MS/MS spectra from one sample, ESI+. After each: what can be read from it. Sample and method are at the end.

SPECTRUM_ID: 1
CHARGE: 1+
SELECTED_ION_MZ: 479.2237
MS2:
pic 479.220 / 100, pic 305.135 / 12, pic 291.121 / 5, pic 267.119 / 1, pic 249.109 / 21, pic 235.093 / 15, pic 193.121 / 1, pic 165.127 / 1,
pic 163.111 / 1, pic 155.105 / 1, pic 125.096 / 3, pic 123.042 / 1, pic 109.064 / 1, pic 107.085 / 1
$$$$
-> By mass alone: 125.096 C8H13O+, 109.064 C7H9O+, 107.085 C8H11+. RT = 244 s

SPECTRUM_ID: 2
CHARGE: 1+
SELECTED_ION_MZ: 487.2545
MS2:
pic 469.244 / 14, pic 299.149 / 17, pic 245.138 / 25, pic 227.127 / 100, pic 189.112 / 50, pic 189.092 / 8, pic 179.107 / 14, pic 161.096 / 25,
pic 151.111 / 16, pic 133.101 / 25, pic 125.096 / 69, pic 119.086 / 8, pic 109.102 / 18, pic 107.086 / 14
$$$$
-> By mass alone: 151.111 C10H15O+, 133.101 C10H13+, 125.096 C8H13O+, 109.102 C8H13+, 107.086 C8H11+. RT = 251 s

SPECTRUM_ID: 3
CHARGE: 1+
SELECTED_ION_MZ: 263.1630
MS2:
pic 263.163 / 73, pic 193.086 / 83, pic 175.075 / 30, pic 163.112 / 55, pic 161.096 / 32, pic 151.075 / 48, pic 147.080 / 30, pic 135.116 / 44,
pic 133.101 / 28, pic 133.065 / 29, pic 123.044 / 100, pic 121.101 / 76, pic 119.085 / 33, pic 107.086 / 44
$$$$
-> By mass alone: 163.112 C11H15O+, 151.075 C9H11O2+, 135.116 C10H15+, 133.101 C10H13+, 123.044 C7H7O2+, 119.085 C9H11+, 107.086 C8H11+. RT = 245 s

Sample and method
Organisms in the study include: Homo sapiens, Felis catus
Mass spectrometer: qExactive
Study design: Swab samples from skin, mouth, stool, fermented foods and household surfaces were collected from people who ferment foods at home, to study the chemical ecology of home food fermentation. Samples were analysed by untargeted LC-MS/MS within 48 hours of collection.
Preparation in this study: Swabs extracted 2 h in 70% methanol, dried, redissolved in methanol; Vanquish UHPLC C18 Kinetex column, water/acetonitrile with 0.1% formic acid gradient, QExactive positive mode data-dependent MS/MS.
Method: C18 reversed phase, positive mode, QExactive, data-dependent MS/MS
Extract: 70% methanol swab extract
Title: Fermentation Festival Samples GNPS
Tags: Fermentation
Accession: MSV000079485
